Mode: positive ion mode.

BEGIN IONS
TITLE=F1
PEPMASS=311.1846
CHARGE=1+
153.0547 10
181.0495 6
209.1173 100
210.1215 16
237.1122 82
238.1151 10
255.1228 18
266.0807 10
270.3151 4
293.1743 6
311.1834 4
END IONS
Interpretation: C17H27O5+; most likely C17H26O5 as [M+H]+. No structure assigned. Confidence 0.82. Retention 1.9 min.
Peak formulas, by exact mass: m/z 153.0547 C8H9O3+ (C9H18O2 lost); m/z 181.0495 C9H9O4+ (C8H18O lost); m/z 209.1173 C12H17O3+ (C5H10O2 lost); m/z 237.1122 C13H17O4+ (C4H10O lost); m/z 255.1228 C13H19O5+ (C4H8 lost); m/z 293.1743 C17H25O4+ (H2O lost); m/z 311.1834 precursor

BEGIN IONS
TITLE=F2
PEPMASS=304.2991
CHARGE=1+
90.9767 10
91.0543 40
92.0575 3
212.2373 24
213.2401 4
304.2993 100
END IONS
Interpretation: Tentatively Benzododecinium, CCCCCCCCCCCC[N+](C)(C)Cc1ccccc1 or a related isomer (C21H38N, [M]+). The call may need more than this one scan. Confidence 0.66. Retention 1.9 min.
Possible structures for C21H38N [M]+ (probability): Benzododecinium, CCCCCCCCCCCC[N+](C)(C)Cc1ccccc1: 0.66; something else: 0.34
Peak formulas, by exact mass: m/z 91.0543 C7H7+; m/z 212.2373 C14H30N+ (C7H8 lost); m/z 304.2993 precursor

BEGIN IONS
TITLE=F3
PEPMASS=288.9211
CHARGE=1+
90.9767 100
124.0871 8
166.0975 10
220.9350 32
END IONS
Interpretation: Likely inorganic or metal-containing ion. Confidence 0.80. Retention 1.9 min.

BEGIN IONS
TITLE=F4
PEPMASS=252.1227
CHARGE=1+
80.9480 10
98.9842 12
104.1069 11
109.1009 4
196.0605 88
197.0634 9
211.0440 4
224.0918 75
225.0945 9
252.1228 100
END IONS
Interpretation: Likely CCOC(=O)c1cc(C(=O)OCC)c(C)nc1C (C13H17NO4, [M+H]+). Confidence 0.74. Retention 2.0 min.
Possible structures for C13H17NO4 [M+H]+ (probability): CCOC(=O)c1cc(C(=O)OCC)c(C)nc1C: 0.74; something else: 0.26
Peak formulas, by exact mass: m/z 104.1069 C5H14NO+ (C8H4O3 lost); m/z 109.1009 C8H13+ (C5H5NO4 lost); m/z 196.0605 C9H10NO4+ (C4H8 lost); m/z 224.0918 C11H14NO4+ (C2H4 lost); m/z 252.1228 precursor

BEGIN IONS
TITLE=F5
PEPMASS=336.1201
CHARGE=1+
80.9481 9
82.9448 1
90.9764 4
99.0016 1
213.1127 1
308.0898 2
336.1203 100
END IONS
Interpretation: Ion formula C18H19NNaO4+; adduct and structure open. This ion alone may not settle the call. Retention 2.0 min.

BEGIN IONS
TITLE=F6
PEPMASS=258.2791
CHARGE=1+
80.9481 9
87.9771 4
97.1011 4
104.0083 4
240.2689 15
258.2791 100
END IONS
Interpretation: C16H36NO+; most likely C16H35NO as [M+H]+. No structure assigned. Confidence 0.79. Retention 2.0 min.
Possible structures for C16H35NO [M+H]+ (probability): 1-aminohexadecan-2-ol, CCCCCCCCCCCCCCC(O)CN: 0.28; 16-aminohexadecan-1-ol, NCCCCCCCCCCCCCCCCO: 0.06; something else: 0.66
Peak formulas, by exact mass: m/z 97.1011 C7H13+ (C9H23NO lost); m/z 240.2689 C16H34N+ (H2O lost); m/z 258.2791 precursor

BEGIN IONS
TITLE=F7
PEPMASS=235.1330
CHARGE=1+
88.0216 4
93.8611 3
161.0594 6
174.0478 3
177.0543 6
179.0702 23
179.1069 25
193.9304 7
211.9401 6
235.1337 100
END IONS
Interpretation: Best ion formula, uncertain: C14H19O3+. Confidence 0.85. Retention 2.0 min.
Possible structures for C14H18O3 [M+H]+ (probability): 5,6-diethoxy-2-methyl-2,3-dihydroinden-1-one, CCOc1cc2c(cc1OCC)C(=O)C(C)C2: 0.14; 7-butan-2-yloxy-4-methyl-3,4-dihydrochromen-2-one, CCC(C)Oc1ccc2c(c1)OC(=O)CC2C: 0.06; Pestalotionol, CC(=O)c1c(C)cc(O)c(CC=C(C)C)c1O: 0.04; 6-butyl-7-hydroxy-3,4-dihydro-2H-chromene-2-carbaldehyde, CCCCc1cc2c(cc1O)OC(C=O)CC2: 0.04; CC(=O)c1c(O)cc2c(c1C)CCC(C)(C)O2: 0.04; something else: 0.68
Peak formulas, by exact mass: m/z 161.0594 C10H9O2+ (C4H10O lost); m/z 177.0543 C10H9O3+ (C4H10 lost); m/z 179.0702 C10H11O3+ (C4H8 lost); m/z 179.1069 C11H15O2+ (C3H4O lost); m/z 235.1337 precursor

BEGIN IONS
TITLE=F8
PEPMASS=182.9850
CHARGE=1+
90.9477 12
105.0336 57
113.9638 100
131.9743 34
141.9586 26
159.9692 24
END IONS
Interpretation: Likely inorganic or metal-containing ion. Confidence 0.80. Retention 2.0 min.

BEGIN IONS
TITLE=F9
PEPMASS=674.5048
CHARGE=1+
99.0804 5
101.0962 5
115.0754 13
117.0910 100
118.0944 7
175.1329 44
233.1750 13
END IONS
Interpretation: [M+NH4]+ of C33H68O12; probably PPG (11), CC(O)COC(C)COC(C)COC(C)COC(C)COC(C)COC(C)COC(C)COC(C)COC(C)COC(C)CO or a near isomer. Likely class: Organooxygen compounds. Confidence 0.80. Retention 2.0 min.
Possible structures for C33H68O12 [M+NH4]+ (probability): PPG (11), CC(O)COC(C)COC(C)COC(C)COC(C)COC(C)COC(C)COC(C)COC(C)COC(C)COC(C)CO: 0.35; something else: 0.65
Peak formulas, by exact mass: m/z 99.0804 C6H11O+; m/z 101.0962 C6H13O+; m/z 115.0754 C6H11O2+; m/z 117.0910 C6H13O2+; m/z 175.1329 C9H19O3+; m/z 233.1750 C12H25O4+

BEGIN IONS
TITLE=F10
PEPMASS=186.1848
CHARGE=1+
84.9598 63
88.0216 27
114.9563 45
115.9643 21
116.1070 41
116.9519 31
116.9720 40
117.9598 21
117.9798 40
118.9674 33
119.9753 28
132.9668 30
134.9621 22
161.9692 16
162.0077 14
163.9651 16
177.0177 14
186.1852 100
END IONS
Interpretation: C11H24NO+; most likely C11H23NO as [M+H]+. No structure assigned. Much of the strong signal is not assigned to this ion. Retention 2.1 min.

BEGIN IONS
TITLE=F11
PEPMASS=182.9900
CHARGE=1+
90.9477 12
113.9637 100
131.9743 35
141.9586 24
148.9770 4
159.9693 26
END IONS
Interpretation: Likely inorganic or metal-containing ion. Confidence 0.80. Retention 2.1 min.

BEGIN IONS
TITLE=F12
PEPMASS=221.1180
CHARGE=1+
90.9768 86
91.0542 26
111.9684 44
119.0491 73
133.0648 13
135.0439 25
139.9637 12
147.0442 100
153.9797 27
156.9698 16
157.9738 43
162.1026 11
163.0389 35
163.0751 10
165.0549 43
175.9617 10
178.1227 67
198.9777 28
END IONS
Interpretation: C13H17O3+; most likely C13H16O3 as [M+H]+. No structure assigned. Retention 2.1 min.

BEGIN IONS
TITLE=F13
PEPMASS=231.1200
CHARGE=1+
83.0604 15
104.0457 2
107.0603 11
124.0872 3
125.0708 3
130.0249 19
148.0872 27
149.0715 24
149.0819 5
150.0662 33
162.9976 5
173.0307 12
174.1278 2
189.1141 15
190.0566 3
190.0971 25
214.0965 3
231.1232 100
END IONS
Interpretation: No annotation. Retention 2.1 min.

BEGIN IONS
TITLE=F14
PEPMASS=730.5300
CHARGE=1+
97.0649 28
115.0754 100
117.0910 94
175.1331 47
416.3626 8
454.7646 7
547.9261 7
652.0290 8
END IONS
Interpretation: C36H76NO13+; most likely C36H72O13 as [M+NH4]+. No structure assigned. Confidence 0.77. Retention 2.2 min.
Possible structures for C36H72O13 [M+NH4]+ (probability): CC(O)COC(C)COC(C)COC(C)COC(C)COC(C)COC(C)COC(C)COC(C)COC(C)COC(C)COCC1CO1 (in silico): 0.11; something else: 0.89
Peak formulas, by exact mass: m/z 97.0649 C6H9O+; m/z 115.0754 C6H11O2+; m/z 117.0910 C6H13O2+; m/z 175.1331 C9H19O3+

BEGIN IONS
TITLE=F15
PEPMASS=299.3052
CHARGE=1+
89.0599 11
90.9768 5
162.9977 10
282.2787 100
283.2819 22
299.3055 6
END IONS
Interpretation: C18H39N2O+; most likely C18H38N2O as [M+H]+. No structure assigned. Confidence 0.82. Retention 2.2 min.
Possible structures for C18H38N2O [M+H]+ (probability): N-(2-aminoethyl)hexadecanamide, CCCCCCCCCCCCCCCC(=O)NCCN: 0.27; CCCCCCCCCCCCCCC(=O)NCCCN (in silico): 0.08; something else: 0.65
Peak formulas, by exact mass: m/z 282.2787 C18H36NO+ (NH3 lost); m/z 299.3055 precursor

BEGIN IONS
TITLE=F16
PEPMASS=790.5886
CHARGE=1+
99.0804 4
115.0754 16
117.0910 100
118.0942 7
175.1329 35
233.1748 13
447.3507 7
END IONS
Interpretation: Tentatively CC(O)COC(C)COC(C)COC(C)COC(C)COC(C)COC(C)COC(C)COC(C)COC(C)COC(C)COC(C)COC(C)CO or a related isomer (C39H80O14, [M+NH4]+). Likely class: Organooxygen compounds. Confidence 0.52. Retention 2.2 min.
Possible structures for C39H80O14 [M+NH4]+ (probability): CC(O)COC(C)COC(C)COC(C)COC(C)COC(C)COC(C)COC(C)COC(C)COC(C)COC(C)COC(C)COC(C)CO: 0.47; something else: 0.53
Peak formulas, by exact mass: m/z 99.0804 C6H11O+; m/z 115.0754 C6H11O2+; m/z 117.0910 C6H13O2+; m/z 175.1329 C9H19O3+; m/z 233.1748 C12H25O4+

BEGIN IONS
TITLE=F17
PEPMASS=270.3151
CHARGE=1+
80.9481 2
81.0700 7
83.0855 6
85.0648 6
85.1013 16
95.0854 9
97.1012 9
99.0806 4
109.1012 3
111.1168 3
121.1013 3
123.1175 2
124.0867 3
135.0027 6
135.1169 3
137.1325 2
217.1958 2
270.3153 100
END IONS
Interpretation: Ion formula C18H40N+; adduct and structure open. Retention 2.2 min.

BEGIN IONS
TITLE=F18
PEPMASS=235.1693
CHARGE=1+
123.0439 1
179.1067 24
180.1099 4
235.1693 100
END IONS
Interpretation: Likely 3,5-Ditert-butyl-4-hydroxybenzaldehyde, CC(C)(C)c1cc(C=O)cc(C(C)(C)C)c1O (C15H22O2, [M+H]+). Confidence 0.70. Retention 2.2 min.
Possible structures for C15H22O2 [M+H]+ (probability): 3,5-Ditert-butyl-4-hydroxybenzaldehyde, CC(C)(C)c1cc(C=O)cc(C(C)(C)C)c1O: 0.70; 3,5-Di-tert-butylsalicylaldehyde, CC(C)(C)c1cc(C=O)c(O)c(C(C)(C)C)c1: 0.05; something else: 0.25
Peak formulas, by exact mass: m/z 123.0439 C7H7O2+ (C8H16 lost); m/z 179.1067 C11H15O2+ from *c1cc(C=O)cc(C(C)(C)C)c1O; m/z 235.1693 precursor

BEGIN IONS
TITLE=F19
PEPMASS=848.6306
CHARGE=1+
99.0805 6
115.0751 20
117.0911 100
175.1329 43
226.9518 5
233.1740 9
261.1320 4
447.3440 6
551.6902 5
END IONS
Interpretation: Likely CC(O)COC(C)COC(C)COC(C)COC(C)COC(C)COC(C)COC(C)COC(C)COC(C)COC(C)COC(C)COC(C)COC(C)CO (C42H86O15, [M+NH4]+). Likely class: Organooxygen compounds. Confidence 0.77. Retention 2.3 min.
Possible structures for C42H86O15 [M+NH4]+ (probability): CC(O)COC(C)COC(C)COC(C)COC(C)COC(C)COC(C)COC(C)COC(C)COC(C)COC(C)COC(C)COC(C)COC(C)CO: 0.77; something else: 0.23
Peak formulas, by exact mass: m/z 99.0805 C6H11O+; m/z 115.0751 C6H11O2+; m/z 117.0911 C6H13O2+; m/z 175.1329 C9H19O3+; m/z 233.1740 C12H25O4+; m/z 261.1320 C12H21O6+; m/z 447.3440 C28H47O4+

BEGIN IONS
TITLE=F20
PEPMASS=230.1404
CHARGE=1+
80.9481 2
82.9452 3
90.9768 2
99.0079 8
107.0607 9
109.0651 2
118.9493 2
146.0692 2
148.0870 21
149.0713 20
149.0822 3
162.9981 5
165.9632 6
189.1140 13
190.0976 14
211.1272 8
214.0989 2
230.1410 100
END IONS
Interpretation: Best ion formula, uncertain: C12H16N5+. Retention 2.3 min.

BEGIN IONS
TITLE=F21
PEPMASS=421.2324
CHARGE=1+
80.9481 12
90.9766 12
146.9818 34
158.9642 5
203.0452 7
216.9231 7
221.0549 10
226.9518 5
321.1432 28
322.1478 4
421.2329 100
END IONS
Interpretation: Likely Tri(butoxyethyl)phosphate, CCCCOCCOP(=O)(OCCOCCCC)OCCOCCCC (C18H39O7P, [M+Na]+). Confidence 0.78. Retention 2.3 min.
Possible structures for C18H39O7P [M+Na]+ (probability): Tri(butoxyethyl)phosphate, CCCCOCCOP(=O)(OCCOCCCC)OCCOCCCC: 0.78; something else: 0.22
Peak formulas, by exact mass: m/z 146.9818 C2H5NaO4P+; m/z 203.0452 C6H13NaO4P+; m/z 221.0549 C6H15NaO5P+; m/z 321.1432 C12H27NaO6P+ (C6H12O lost); m/z 421.2329 precursor

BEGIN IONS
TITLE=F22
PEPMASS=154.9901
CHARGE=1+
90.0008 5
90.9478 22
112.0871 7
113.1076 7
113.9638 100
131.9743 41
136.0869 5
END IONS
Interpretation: Likely iron adduct ion: FeC4H7N2O+. Confidence 0.96. Retention 2.3 min.

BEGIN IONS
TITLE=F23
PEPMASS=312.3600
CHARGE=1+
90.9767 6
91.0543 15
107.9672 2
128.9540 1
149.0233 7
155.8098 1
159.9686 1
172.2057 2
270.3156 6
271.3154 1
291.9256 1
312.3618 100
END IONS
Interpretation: Best ion formula, uncertain: C21H46N+. A better scan would help confirm this. Retention 2.3 min.

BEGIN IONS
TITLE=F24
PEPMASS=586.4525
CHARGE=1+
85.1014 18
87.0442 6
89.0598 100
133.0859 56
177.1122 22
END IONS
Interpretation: Tentatively CCCCCCCCCCCOCCOCCOCCOCCOCCOCCOCCOCCOCCO or a related isomer (C29H60O10, [M+NH4]+). Confidence 0.56. Retention 2.3 min.
Possible structures for C29H60O10 [M+NH4]+ (probability): CCCCCCCCCCCOCCOCCOCCOCCOCCOCCOCCOCCOCCO: 0.56; something else: 0.44
Peak formulas, by exact mass: m/z 85.1014 C6H13+; m/z 87.0442 C4H7O2+; m/z 89.0598 C4H9O2+; m/z 133.0859 C6H13O3+; m/z 177.1122 C8H17O4+

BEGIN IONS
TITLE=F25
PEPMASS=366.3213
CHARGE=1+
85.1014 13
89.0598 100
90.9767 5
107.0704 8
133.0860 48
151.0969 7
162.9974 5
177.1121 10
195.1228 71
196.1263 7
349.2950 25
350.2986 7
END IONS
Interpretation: Tentatively 2-[2-[2-(2-undecoxyethoxy)ethoxy]ethoxy]ethanol, CCCCCCCCCCCOCCOCCOCCOCCO or a related isomer (C19H40O5, [M+NH4]+). Confidence 0.51. Retention 2.4 min.
Possible structures for C19H40O5 [M+NH4]+ (probability): 2-[2-[2-(2-undecoxyethoxy)ethoxy]ethoxy]ethanol, CCCCCCCCCCCOCCOCCOCCOCCO: 0.31; something else: 0.69
Peak formulas, by exact mass: m/z 85.1014 C6H13+; m/z 107.0704 C4H11O3+; m/z 151.0969 C6H15O4+; m/z 195.1228 C8H19O5+ (C11H25N lost); m/z 349.2950 C19H41O5+ (NH3 lost)

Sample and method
MS platform: Q Exactive
Study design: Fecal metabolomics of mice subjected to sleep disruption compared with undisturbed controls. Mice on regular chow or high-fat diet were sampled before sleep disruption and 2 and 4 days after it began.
Run type: blank
Study: ONR MouseStudy
